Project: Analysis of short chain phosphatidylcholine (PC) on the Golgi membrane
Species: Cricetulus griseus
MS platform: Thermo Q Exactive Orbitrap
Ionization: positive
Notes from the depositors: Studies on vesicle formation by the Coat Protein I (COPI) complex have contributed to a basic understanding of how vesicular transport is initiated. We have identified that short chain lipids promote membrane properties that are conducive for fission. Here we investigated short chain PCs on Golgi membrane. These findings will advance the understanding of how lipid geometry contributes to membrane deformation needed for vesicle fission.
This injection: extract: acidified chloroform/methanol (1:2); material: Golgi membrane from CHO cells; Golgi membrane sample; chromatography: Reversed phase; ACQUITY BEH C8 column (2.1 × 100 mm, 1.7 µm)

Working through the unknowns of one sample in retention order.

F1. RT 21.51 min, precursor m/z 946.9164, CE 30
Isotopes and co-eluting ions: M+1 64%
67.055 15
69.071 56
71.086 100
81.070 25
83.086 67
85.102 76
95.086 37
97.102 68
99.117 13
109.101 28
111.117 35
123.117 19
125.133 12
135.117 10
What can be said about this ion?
Low-mass fragments fit 135.117 C10H15+, 125.133 C9H17+, 111.117 C8H15+, 109.101 C8H13+, 99.117 C7H15+, 97.102 C7H13+, 95.086 C7H11+, 85.102 C6H13+, 83.086 C6H11+, 81.070 C6H9+, 71.086 C5H11+, 69.071 C5H9+, 67.055 C5H7+.

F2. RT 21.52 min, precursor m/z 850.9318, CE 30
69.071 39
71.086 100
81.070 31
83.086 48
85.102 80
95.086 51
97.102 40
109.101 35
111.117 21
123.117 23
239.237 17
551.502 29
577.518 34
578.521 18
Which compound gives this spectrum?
Low-mass fragments fit 111.117 C8H15+, 109.101 C8H13+, 97.102 C7H13+, 95.086 C7H11+, 85.102 C6H13+, 83.086 C6H11+, 81.070 C6H9+, 71.086 C5H11+, 69.071 C5H9+. The spectrum may be mixed.

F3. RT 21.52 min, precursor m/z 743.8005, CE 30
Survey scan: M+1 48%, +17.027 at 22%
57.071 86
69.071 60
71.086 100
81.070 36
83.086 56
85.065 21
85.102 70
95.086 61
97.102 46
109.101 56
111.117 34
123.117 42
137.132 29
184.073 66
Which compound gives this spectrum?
Low-mass fragments fit 137.132 C10H17+, 111.117 C8H15+, 109.101 C8H13+, 97.102 C7H13+, 95.086 C7H11+, 85.102 C6H13+, 85.065 C5H9O+, 83.086 C6H11+, 81.070 C6H9+, 71.086 C5H11+, 69.071 C5H9+.

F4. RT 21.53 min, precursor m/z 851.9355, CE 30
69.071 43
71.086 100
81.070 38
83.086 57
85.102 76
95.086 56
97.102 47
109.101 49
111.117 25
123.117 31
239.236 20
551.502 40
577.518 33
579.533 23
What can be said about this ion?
Low-mass fragments fit 111.117 C8H15+, 109.101 C8H13+, 97.102 C7H13+, 95.086 C7H11+, 85.102 C6H13+, 83.086 C6H11+, 81.070 C6H9+, 71.086 C5H11+, 69.071 C5H9+. The spectrum may be mixed.

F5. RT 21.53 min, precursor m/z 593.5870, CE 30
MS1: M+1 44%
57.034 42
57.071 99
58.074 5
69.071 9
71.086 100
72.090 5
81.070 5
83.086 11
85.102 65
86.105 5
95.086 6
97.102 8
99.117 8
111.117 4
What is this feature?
Low-mass fragments fit 99.117 C7H15+, 97.102 C7H13+, 95.086 C7H11+, 85.102 C6H13+, 83.086 C6H11+, 81.070 C6H9+, 71.086 C5H11+, 69.071 C5H9+.

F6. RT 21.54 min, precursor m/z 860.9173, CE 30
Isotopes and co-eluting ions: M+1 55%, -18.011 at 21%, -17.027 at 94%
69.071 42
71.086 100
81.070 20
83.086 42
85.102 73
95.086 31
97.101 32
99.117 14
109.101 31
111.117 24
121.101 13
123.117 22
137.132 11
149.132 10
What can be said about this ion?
Low-mass fragments fit 149.132 C11H17+, 137.132 C10H17+, 121.101 C9H13+, 111.117 C8H15+, 109.101 C8H13+, 99.117 C7H15+, 97.101 C7H13+, 95.086 C7H11+, 85.102 C6H13+, 83.086 C6H11+, 81.070 C6H9+, 71.086 C5H11+, 69.071 C5H9+.

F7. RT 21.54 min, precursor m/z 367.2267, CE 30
57.071 100 C4H9+
83.086 23 C6H11+
95.086 27 C7H11+
109.101 29 C8H13+
135.117 19 C10H15+
147.117 34 C11H15+
161.132 24 C12H17+
255.101 24
293.153 20
311.164 27
339.231 24
349.215 39
353.210 54
367.226 28 C24H31O3+ (precursor)
Best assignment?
Ion C24H31O3+, likely [M+H]+ of C24H30O3; structure open.

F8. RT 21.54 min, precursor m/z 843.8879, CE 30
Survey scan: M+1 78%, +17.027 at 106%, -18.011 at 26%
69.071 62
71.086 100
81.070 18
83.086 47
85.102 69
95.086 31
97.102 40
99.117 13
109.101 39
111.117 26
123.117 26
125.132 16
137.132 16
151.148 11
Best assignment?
Low-mass fragments fit 151.148 C11H19+, 137.132 C10H17+, 125.132 C9H17+, 111.117 C8H15+, 109.101 C8H13+, 99.117 C7H15+, 97.102 C7H13+, 95.086 C7H11+, 85.102 C6H13+, 83.086 C6H11+, 81.070 C6H9+, 71.086 C5H11+, 69.071 C5H9+.

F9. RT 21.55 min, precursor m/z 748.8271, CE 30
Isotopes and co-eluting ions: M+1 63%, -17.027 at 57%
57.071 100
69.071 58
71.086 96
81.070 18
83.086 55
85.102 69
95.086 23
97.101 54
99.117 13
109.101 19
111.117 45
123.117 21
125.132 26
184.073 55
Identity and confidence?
Low-mass fragments fit 125.132 C9H17+, 111.117 C8H15+, 109.101 C8H13+, 99.117 C7H15+, 97.101 C7H13+, 95.086 C7H11+, 85.102 C6H13+, 83.086 C6H11+, 81.070 C6H9+, 71.086 C5H11+, 69.071 C5H9+.

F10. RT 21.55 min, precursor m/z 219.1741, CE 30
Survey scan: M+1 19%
53.039 2 C4H5+ (C11H18O lost)
57.071 4 C4H9+ (C11H14O lost)
95.049 6 C6H7O+ (C9H16 lost)
95.086 2 C7H11+ (C8H12O lost)
107.086 5 C8H11+ (C7H12O lost)
109.101 2 C8H13+ (C7H10O lost)
121.101 4 C9H13+ (C6H10O lost)
135.117 2 C10H15+ (C5H8O lost)
141.000 17
142.996 3
143.999 3
158.027 3
203.143 7 C14H19O+ (CH4 lost)
219.174 100 C15H23O+ (precursor)
Annotation?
Ion formula probably C15H23O+.

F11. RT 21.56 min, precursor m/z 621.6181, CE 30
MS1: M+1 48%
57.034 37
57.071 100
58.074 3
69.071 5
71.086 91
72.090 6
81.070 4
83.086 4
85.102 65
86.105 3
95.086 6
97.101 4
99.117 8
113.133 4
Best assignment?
Low-mass fragments fit 99.117 C7H15+, 95.086 C7H11+, 85.102 C6H13+, 71.086 C5H11+.

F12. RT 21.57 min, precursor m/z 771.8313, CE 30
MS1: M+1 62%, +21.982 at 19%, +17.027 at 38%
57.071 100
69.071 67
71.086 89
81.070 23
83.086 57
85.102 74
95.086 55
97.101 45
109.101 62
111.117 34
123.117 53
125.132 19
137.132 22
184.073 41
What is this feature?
Low-mass fragments fit 137.132 C10H17+, 125.132 C9H17+, 111.117 C8H15+, 109.101 C8H13+, 97.101 C7H13+, 95.086 C7H11+, 85.102 C6H13+, 83.086 C6H11+, 81.070 C6H9+, 71.086 C5H11+, 69.071 C5H9+.

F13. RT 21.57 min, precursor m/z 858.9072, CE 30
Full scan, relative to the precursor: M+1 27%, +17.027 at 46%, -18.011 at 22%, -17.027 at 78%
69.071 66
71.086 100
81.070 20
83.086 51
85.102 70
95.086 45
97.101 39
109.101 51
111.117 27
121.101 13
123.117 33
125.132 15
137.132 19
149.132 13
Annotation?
Low-mass fragments fit 149.132 C11H17+, 137.132 C10H17+, 125.132 C9H17+, 121.101 C9H13+, 111.117 C8H15+, 109.101 C8H13+, 97.101 C7H13+, 95.086 C7H11+, 85.102 C6H13+, 83.086 C6H11+, 81.070 C6H9+, 71.086 C5H11+, 69.071 C5H9+.

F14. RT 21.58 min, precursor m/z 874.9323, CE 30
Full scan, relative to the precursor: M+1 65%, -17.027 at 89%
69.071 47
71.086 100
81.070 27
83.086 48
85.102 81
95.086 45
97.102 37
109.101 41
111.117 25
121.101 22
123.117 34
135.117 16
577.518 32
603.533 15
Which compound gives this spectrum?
Low-mass fragments fit 135.117 C10H15+, 121.101 C9H13+, 111.117 C8H15+, 109.101 C8H13+, 97.102 C7H13+, 95.086 C7H11+, 85.102 C6H13+, 83.086 C6H11+, 81.070 C6H9+, 71.086 C5H11+, 69.071 C5H9+.

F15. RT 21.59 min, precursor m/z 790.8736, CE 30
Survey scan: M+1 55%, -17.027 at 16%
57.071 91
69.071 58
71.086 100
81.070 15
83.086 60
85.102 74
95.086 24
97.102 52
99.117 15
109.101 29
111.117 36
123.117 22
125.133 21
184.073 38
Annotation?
Low-mass fragments fit 125.133 C9H17+, 111.117 C8H15+, 109.101 C8H13+, 99.117 C7H15+, 97.102 C7H13+, 95.086 C7H11+, 85.102 C6H13+, 83.086 C6H11+, 81.070 C6H9+, 71.086 C5H11+, 69.071 C5H9+.
